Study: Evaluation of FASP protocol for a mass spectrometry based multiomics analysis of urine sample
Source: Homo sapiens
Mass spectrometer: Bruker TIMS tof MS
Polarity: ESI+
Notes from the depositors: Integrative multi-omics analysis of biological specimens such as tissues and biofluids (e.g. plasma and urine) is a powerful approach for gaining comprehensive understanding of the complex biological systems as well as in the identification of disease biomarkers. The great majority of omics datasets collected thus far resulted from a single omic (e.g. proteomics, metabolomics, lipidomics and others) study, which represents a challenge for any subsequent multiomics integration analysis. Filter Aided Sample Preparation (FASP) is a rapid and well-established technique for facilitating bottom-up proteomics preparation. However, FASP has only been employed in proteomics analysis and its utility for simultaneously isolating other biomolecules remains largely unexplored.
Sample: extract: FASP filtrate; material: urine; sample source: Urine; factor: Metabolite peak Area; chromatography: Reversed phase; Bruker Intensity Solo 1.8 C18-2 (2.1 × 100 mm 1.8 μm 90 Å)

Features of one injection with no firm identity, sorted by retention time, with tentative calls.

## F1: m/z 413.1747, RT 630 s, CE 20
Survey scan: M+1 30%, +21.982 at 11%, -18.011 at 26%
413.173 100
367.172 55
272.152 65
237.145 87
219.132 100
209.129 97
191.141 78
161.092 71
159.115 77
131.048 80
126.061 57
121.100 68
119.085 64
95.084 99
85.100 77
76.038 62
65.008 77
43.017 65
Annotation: Mass differences fit CH2O2 to 367.172, C6H8O6 to 237.145. Low-mass fragments fit 85.100 C6H13+, 76.038 C2H6NO2+, 43.017 C2H3O+. Formula: undetermined. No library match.

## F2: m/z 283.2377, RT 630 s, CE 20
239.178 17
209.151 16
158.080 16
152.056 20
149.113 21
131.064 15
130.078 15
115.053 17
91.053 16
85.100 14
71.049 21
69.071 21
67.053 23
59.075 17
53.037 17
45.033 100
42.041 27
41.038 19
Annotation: Low-mass fragments fit 85.100 C6H13+, 69.071 C5H9+, 45.033 C2H5O+, 41.038 C3H5+. Tentative formulas, best first: C16H31N2O2+ (score 0.20, explains 67%). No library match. The spectrum may be mixed.

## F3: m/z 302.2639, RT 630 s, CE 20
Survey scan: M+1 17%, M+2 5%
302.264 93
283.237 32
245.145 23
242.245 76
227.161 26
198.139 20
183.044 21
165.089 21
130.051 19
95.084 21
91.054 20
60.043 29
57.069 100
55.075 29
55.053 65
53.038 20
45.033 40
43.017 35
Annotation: [M+H]+ of C17H35NO3; a weak lead is 3-[dodecyl(2-hydroxyethyl)amino]propanoic acid, CCCCCCCCCCCCN(CCO)CCC(=O)O or something close to it. A better scan would help confirm this.
Chance of each structure for C17H35NO3 [M+H]+: 0.53 3-[dodecyl(2-hydroxyethyl)amino]propanoic acid, CCCCCCCCCCCCN(CCO)CCC(=O)O; 0.47 other
Fragment ions: 43.017 C2H3O+; 45.033 C2H5O+; 53.038 C4H5+; 55.053 C4H7+; 57.069 C4H9+; 60.043 C2H6NO+; 91.054 C7H7+; 95.084 C7H11+; 242.245 C15H32NO+ (C2H4O2 lost)

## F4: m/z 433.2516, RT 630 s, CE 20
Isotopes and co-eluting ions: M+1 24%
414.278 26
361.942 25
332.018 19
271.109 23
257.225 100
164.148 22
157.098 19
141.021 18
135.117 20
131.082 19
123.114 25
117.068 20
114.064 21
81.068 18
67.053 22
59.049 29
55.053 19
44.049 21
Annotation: Tentative composition C25H37O6+. A better scan would help confirm this. Some main peaks are unassigned, so the spectrum may be mixed.

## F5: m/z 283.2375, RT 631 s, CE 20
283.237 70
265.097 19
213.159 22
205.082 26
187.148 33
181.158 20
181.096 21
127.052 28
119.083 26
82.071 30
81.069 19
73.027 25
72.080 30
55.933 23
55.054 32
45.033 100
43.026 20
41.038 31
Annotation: Low-mass fragments fit 73.027 C3H5O2+, 72.080 C4H10N+, 55.054 C4H7+, 45.033 C2H5O+, 41.038 C3H5+. Tentative formulas, best first: C16H31N2O2+ (score 0.24, explains 55%). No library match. The spectrum may be mixed.

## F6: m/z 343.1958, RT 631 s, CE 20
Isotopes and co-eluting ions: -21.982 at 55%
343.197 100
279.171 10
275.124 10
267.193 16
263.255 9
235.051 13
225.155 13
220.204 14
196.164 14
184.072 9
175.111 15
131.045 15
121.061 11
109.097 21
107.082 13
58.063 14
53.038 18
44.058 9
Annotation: Low-mass fragments fit 58.063 C3H8N+. Formula: undetermined. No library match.

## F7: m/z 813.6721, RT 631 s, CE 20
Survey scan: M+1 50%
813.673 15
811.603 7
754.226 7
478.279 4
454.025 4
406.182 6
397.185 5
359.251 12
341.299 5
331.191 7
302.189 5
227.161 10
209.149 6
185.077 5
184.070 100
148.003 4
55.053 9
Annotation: Likely the lipid SM 42:2;O2 (C47H93N2O6P, [M+H]+). A better scan would help confirm this.
Fragment ions: 55.053 C4H7+; 184.070 C5H15NO4P+; 227.161 C13H23O3+; 813.673 precursor

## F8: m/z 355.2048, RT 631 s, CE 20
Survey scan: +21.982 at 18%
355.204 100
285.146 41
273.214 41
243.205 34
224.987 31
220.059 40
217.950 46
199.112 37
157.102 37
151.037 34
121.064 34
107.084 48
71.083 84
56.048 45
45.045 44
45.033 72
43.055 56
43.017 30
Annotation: Low-mass fragments fit 56.048 C3H6N+, 45.033 C2H5O+, 43.055 C3H7+, 43.017 C2H3O+. Formula: undetermined. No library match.

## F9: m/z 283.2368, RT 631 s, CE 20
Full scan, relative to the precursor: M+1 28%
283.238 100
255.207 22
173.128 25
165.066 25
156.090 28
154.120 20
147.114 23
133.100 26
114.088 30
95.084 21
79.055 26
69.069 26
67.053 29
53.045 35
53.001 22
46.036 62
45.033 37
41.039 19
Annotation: Mass differences fit C2H4 to 255.207. Low-mass fragments fit 79.055 C6H7+, 69.069 C5H9+, 45.033 C2H5O+, 41.039 C3H5+. Formula: undetermined. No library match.

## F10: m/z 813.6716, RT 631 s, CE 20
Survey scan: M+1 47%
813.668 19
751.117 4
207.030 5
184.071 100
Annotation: Likely the lipid SM 42:2;O2 (C47H93N2O6P, [M+H]+). A better scan would help confirm this.
Fragment ions: 184.071 C5H15NO4P+

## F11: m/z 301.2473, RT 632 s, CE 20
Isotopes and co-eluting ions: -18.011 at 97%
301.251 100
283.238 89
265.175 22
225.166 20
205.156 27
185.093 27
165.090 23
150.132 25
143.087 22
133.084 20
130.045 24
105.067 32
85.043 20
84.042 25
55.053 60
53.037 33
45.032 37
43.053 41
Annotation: Tentative composition C21H33O+. A better scan would help confirm this. Some main peaks are unassigned, so the spectrum may be mixed.

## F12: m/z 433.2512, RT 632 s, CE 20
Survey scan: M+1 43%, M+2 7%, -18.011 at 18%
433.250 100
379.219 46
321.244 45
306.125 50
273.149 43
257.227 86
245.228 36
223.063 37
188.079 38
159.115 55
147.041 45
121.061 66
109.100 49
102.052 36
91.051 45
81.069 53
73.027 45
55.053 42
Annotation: Mass differences fit 3 H2O to 379.219. Low-mass fragments fit 73.027 C3H5O2+, 55.053 C4H7+. Formula: undetermined. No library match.

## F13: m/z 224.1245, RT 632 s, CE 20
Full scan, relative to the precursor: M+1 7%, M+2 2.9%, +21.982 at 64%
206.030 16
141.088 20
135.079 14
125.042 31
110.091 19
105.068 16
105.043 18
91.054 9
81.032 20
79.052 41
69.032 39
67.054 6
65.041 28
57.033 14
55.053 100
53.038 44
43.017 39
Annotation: The ion is C12H18NO3+. A better scan would help confirm this.
Fragment ions: 43.017 C2H3O+; 53.038 C4H5+; 55.053 C4H7+; 57.033 C3H5O+; 67.054 C5H7+; 69.032 C4H5O+; 79.052 C6H7+; 81.032 C5H5O+; 91.054 C7H7+; 105.068 C8H9+; 135.079 C9H11O+ (C3H7NO2 lost)

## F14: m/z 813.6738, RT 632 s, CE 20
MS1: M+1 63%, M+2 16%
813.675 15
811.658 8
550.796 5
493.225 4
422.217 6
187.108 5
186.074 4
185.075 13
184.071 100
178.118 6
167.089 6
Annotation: Likely the lipid SM 42:2;O2 (C47H93N2O6P, [M+H]+).
Fragment ions: 184.071 C5H15NO4P+; 187.108 C8H15N2O3+; 813.675 precursor

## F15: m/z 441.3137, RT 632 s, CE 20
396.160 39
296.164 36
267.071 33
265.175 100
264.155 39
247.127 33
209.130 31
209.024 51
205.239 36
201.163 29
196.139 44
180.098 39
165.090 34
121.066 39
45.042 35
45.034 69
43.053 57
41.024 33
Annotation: Low-mass fragments fit 45.034 C2H5O+, 43.053 C3H7+. Formula: undetermined. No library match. The spectrum may be mixed.

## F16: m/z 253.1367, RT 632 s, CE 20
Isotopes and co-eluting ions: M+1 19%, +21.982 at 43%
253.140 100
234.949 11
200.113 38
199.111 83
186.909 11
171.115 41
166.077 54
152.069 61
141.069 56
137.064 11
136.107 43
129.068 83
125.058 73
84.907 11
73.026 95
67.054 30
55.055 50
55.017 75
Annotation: Low-mass fragments fit 55.055 C4H7+, 55.017 C3H3O+. Formula: undetermined. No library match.

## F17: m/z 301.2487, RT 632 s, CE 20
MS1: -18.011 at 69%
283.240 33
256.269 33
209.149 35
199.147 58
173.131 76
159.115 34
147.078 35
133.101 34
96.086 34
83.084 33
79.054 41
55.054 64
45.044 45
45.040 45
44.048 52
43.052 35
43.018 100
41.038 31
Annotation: The ion is C21H33O+. A better scan would help confirm this.
Chance of each structure: 0.07 Allylestrenol, C=CCC1(O)CCC2C3CCC4=CCCCC4C3CCC21C as [M+H]+; 0.04 C=C1CC2C3CCC4=CCCCC4C3CCC2(C)C1(O)CC as [M+H]+; 0.04 3alpha-hydroxy-5alpha-pregnan-20-one, CC(=O)C1CCC2C3CCC4CC(O)CCC4(C)C3CCC12C as [M+H-H2O]+; 0.85 other
Fragment ions: 41.038 C3H5+; 43.018 C2H3O+; 55.054 C4H7+; 79.054 C6H7+; 83.084 C6H11+; 133.101 C10H13+; 147.078 C10H11O+; 159.115 C12H15+; 173.131 C13H17+; 199.147 C15H19+; 283.240 C21H31+ (H2O lost)

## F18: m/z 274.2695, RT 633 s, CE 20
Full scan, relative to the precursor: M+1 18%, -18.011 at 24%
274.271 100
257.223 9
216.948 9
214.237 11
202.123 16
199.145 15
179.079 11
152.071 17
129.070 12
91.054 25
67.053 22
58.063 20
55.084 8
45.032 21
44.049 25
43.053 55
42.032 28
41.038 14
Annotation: The ion is C16H36NO2+. A better scan would help confirm this.

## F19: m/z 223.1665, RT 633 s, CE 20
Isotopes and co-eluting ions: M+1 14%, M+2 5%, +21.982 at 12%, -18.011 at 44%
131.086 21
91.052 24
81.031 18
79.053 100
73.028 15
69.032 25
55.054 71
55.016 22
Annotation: Tentative composition C14H23O2+. A better scan would help confirm this.
Fragment ions: 55.016 C3H3O+; 55.054 C4H7+; 69.032 C4H5O+; 73.028 C3H5O2+; 79.053 C6H7+; 91.052 C7H7+

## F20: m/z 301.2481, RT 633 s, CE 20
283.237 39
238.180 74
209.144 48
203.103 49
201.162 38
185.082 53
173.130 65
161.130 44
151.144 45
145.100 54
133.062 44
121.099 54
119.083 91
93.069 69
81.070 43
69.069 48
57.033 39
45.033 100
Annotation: Tentative composition C21H33O+. A better scan would help confirm this. The spectrum may be mixed.
Chance of each structure: 0.22 Allylestrenol, C=CCC1(O)CCC2C3CCC4=CCCCC4C3CCC21C as [M+H]+; 0.09 5alpha-Pregn-2-en-20-one, CC(=O)C1CCC2C3CCC4CC=CCC4(C)C3CCC12C as [M+H]+; 0.05 3alpha-hydroxy-5alpha-pregnan-20-one, CC(=O)C1CCC2C3CCC4CC(O)CCC4(C)C3CCC12C as [M+H-H2O]+; 0.64 other
Fragment ions: 45.033 C2H5O+; 57.033 C3H5O+; 69.069 C5H9+; 81.070 C6H9+; 93.069 C7H9+; 119.083 C9H11+; 121.099 C9H13+; 133.062 C9H9O+; 145.100 C11H13+; 161.130 C12H17+; 173.130 C13H17+; 201.162 C15H21+

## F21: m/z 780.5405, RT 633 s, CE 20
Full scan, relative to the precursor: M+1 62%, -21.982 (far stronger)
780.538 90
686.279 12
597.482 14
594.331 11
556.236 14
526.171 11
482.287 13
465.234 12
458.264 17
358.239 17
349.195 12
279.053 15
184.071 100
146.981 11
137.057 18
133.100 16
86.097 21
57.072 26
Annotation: Tentative composition C42H80NNaO8P+. Class: Glycerophospholipids. This ion alone may not settle the call.
Fragment ions: 86.097 C5H12N+; 133.100 C10H13+; 137.057 C6H10NaO2+; 146.981 C2H5NaO4P+; 465.234 C23H39NaO6P+; 780.538 precursor

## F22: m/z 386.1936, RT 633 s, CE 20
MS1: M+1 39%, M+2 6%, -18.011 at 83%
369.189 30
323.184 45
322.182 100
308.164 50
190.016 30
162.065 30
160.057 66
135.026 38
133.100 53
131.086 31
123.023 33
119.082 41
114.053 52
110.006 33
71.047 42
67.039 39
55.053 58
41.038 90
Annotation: Low-mass fragments fit 55.053 C4H7+, 41.038 C3H5+. Tentative formulas, best first: C17H33NNaO5S+ (score 0.09, explains 100%). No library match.

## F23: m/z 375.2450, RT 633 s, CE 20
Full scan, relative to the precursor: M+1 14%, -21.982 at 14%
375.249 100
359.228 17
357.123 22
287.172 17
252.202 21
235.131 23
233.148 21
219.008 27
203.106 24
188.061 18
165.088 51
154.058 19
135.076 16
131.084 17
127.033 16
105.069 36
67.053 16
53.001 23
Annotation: Formula: undetermined. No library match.

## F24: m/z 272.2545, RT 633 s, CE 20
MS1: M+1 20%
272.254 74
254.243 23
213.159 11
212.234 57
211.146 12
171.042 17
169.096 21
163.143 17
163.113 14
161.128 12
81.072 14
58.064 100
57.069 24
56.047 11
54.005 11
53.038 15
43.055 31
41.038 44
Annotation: The ion is C16H34NO2+. A better scan would help confirm this.
Fragment ions: 41.038 C3H5+; 43.055 C3H7+; 53.038 C4H5+; 56.047 C3H6N+; 57.069 C4H9+; 58.064 C3H8N+; 212.234 C14H30N+ (C2H4O2 lost); 272.254 precursor

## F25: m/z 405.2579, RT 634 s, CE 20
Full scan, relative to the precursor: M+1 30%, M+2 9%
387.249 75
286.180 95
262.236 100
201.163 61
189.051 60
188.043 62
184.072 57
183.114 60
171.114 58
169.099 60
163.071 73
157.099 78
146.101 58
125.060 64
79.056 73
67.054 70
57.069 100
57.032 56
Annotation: Mass differences fit H2O to 387.249. Tentative formulas, best first: C19H37N2O7+ (score 0.59, explains 90%). Top candidate: [M+H]+ of C19H36N2O7. Assuming C19H37N2O7+: fragments: 387.249 C19H35N2O6+, 286.180 C18H24NO2+, 262.236 C14H32NO3+, 201.163 C15H21+, 189.051 C6H9N2O5+, 183.114 C14H15+, 171.114 C8H15N2O2+, 169.099 C13H13+, 163.071 C5H11N2O4+, 157.099 C12H13+, 125.060 C7H9O2+, 67.054 C5H7+, 57.069 C4H9+, 57.032 C3H5O+. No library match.
